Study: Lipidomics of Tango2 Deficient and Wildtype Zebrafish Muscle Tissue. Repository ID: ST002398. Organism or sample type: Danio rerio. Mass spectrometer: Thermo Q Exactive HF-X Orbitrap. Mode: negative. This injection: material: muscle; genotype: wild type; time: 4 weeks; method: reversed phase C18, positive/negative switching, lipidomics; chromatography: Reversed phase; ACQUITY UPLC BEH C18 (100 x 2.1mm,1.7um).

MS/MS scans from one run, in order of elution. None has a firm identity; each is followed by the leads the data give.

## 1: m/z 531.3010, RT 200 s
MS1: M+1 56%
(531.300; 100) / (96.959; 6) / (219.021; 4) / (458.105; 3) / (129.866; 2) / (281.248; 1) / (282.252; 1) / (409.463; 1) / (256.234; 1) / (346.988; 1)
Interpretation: Ion formula probably C27H47O8S-.

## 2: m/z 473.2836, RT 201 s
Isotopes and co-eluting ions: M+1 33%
(473.284; 100) <C28H42O4P- precursor> / (205.160; 5) <C14H21O-> / (457.254; 1) <C27H38O4P-> / (60.924; 1) / (267.117; 1) <C14H20O3P-> / (301.706; 1) / (224.057; 1)
Interpretation: Ion formula probably C28H42O4P-. This scan alone may not settle the call. Estimated probability 0.79.
Structure candidates for C28H43O4P [M-H]-, most likely first: CC(C)(C)CC(C)(C)c1ccc(OP(=O)(O)Oc2ccc(C(C)(C)CC(C)(C)C)cc2)cc1 0.28; bis(2,4-ditert-butylphenyl) hydrogen phosphate, CC(C)(C)c1ccc(OP(=O)(O)Oc2ccc(C(C)(C)C)cc2C(C)(C)C)c(C(C)(C)C)c1 0.06; bis(4-octylphenyl) hydrogen phosphate, CCCCCCCCc1ccc(OP(=O)(O)Oc2ccc(CCCCCCCC)cc2)cc1 0.05; bis(2,3-dibutylphenyl) hydrogen phosphate, CCCCc1cccc(OP(=O)(O)Oc2cccc(CCCC)c2CCCC)c1CCCC 0.04; bis(2,6-dibutylphenyl) hydrogen phosphate, CCCCc1cccc(CCCC)c1OP(=O)(O)Oc1c(CCCC)cccc1CCCC 0.03; something else 0.54

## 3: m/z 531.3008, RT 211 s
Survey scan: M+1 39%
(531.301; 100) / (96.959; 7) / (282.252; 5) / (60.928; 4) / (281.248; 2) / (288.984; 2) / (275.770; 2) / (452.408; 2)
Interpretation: Ion formula probably C27H47O8S-.

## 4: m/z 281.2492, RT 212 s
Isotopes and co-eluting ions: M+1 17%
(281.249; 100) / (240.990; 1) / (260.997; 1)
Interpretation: Composition C18H33O2-; not identified further. Possibly formed in the source.

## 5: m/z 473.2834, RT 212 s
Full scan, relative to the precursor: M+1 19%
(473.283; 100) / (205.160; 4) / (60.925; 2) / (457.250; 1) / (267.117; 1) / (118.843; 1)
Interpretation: Ion formula probably C28H42O4P-. This scan alone may not settle the call.

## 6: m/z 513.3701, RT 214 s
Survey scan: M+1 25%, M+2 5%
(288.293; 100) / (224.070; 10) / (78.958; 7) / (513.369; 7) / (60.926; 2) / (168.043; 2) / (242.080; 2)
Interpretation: Ranked ion formulas (unconfirmed): C23H53N4O6S-, score 0.51.

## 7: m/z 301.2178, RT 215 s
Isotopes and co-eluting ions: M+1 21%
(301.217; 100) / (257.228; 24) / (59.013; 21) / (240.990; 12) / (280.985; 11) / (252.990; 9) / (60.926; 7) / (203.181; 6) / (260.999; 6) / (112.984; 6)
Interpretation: Tentatively the lipid FA 20:5 (C20H30O2, [M-H]-).

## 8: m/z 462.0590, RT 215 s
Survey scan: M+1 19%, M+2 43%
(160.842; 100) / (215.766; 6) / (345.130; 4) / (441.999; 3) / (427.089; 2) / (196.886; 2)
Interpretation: Reads as inorganic or metal-containing ion. Estimated probability 0.80.

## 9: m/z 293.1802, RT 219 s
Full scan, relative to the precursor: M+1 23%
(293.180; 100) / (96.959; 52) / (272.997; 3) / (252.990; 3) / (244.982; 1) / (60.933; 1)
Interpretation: Likely formula C14H30O4S ([M-H]-, ion C14H29O4S-).

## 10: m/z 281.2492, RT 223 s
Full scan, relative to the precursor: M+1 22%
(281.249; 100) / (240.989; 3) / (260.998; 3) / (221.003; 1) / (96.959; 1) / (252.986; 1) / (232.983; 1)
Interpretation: Ion formula probably C18H33O2-. Possibly formed in the source.

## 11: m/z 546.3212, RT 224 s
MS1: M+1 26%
(349.275; 100) <C22H37O3-> / (281.249; 22) <C18H33O2-> / (216.198; 14) <C12H26NO2-> / (196.038; 7) <C5H11NO5P-> / (78.958; 5) / (478.298; 4) / (140.011; 3) / (546.320; 3) <C27H49NO8P- precursor> / (214.050; 3)
Interpretation: Likely formula C27H50NO8P ([M-H]-, ion C27H49NO8P-). Likely class: Glycerophospholipids. Estimated probability 0.95.
Structure candidates for C27H50NO8P [M-H]-, most likely first: CCCCCc1oc(CCCCCCCCCCC(=O)OCC(O)COP(=O)(O)OCCN)c(C)c1C (in silico) 0.09; CCCCCc1oc(CCCCCCCCCCC(=O)OC(CO)COP(=O)(O)OCCN)c(C)c1C (in silico) 0.04; something else 0.87

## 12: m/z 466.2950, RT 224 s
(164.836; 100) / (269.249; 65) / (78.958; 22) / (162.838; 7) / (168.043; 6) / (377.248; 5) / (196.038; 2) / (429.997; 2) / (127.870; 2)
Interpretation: Composition C22H45NO7P-; not identified further. The spectrum may be mixed.

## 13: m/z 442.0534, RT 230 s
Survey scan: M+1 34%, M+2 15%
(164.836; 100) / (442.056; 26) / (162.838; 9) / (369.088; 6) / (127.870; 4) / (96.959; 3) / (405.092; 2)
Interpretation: Reads as inorganic or metal-containing ion. Estimated probability 0.80.

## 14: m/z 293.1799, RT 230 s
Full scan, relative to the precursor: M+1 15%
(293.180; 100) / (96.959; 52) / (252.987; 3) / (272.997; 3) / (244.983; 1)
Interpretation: Likely formula C14H30O4S ([M-H]-, ion C14H29O4S-).

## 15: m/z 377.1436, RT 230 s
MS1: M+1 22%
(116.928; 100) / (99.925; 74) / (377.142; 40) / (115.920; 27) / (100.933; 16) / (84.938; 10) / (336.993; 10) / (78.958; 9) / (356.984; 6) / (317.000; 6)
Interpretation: Probably not a sample metabolite as such: iron adduct ion, FeC16H32NO3Cl-. Estimated probability 0.59.

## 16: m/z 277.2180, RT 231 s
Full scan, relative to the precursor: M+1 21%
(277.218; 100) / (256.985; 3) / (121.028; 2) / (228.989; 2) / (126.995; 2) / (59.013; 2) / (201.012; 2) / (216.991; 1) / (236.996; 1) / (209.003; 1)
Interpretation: Composition C18H29O2-; not identified further.

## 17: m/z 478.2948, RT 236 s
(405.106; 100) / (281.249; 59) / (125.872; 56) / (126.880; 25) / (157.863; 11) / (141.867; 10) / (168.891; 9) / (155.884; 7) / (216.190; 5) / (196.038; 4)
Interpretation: Composition C23H45NO7P-; not identified further. Much of the strong signal is not assigned to this ion. The spectrum may be mixed.

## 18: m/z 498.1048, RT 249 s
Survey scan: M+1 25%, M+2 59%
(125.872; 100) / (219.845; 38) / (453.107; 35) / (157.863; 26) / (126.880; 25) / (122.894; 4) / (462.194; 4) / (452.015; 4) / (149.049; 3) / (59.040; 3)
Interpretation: Reads as inorganic or metal-containing ion. Estimated probability 0.80.

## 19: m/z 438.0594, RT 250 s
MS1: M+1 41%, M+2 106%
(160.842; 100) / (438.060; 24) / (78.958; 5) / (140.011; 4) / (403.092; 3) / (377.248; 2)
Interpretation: Reads as inorganic or metal-containing ion. Estimated probability 0.80.

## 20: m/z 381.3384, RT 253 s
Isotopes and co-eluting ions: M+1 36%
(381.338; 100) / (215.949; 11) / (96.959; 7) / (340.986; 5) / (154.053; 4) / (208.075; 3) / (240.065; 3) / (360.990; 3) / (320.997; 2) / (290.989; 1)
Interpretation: Not annotated.

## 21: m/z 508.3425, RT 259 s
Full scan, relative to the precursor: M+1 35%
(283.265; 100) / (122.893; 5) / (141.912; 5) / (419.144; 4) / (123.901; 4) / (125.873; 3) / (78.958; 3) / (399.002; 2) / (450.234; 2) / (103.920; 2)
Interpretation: Ranked ion formulas (unconfirmed): C25H51NO7P-, score 0.23.

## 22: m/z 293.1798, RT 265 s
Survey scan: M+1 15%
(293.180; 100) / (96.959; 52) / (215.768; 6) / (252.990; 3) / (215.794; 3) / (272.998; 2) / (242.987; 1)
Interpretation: Likely formula C14H30O4S ([M-H]-, ion C14H29O4S-).

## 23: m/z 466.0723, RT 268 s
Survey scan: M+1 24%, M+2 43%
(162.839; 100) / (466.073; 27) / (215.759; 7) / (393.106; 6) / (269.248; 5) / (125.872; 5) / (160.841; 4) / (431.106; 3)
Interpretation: Reads as inorganic or metal-containing ion. Estimated probability 0.80.

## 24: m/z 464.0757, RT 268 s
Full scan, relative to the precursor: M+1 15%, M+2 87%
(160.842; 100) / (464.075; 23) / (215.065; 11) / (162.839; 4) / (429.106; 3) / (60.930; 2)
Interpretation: Reads as inorganic or metal-containing ion. Estimated probability 0.80.

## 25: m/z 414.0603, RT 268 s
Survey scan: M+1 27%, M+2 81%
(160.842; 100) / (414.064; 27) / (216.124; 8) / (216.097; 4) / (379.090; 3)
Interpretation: Reads as inorganic or metal-containing ion. Estimated probability 0.80.

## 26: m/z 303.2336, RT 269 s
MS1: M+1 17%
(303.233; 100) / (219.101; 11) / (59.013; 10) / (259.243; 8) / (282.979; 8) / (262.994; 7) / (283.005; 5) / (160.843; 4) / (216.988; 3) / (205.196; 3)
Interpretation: Composition C20H31O2-; not identified further.

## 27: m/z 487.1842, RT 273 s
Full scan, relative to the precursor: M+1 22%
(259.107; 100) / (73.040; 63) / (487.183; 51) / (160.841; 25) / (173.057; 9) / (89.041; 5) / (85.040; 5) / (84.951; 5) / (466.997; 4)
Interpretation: Low-mass fragments fit 173.057 C6H9N2O4-. Ranked ion formulas (unconfirmed): C22H25F2N8OS-, score 0.14.

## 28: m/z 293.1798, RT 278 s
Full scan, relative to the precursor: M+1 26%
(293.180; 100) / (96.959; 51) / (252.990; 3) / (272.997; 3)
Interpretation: Likely formula C14H30O4S ([M-H]-, ion C14H29O4S-).

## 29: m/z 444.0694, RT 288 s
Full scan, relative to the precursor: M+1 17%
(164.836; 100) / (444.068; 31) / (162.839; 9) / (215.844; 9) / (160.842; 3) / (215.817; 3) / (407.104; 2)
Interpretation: Reads as inorganic or metal-containing ion. Estimated probability 0.80.

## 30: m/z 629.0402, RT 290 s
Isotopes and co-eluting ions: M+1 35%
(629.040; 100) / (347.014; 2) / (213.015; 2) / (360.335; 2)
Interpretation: Reads as inorganic or metal-containing ion. This scan alone may not settle the call. Estimated probability 0.78.
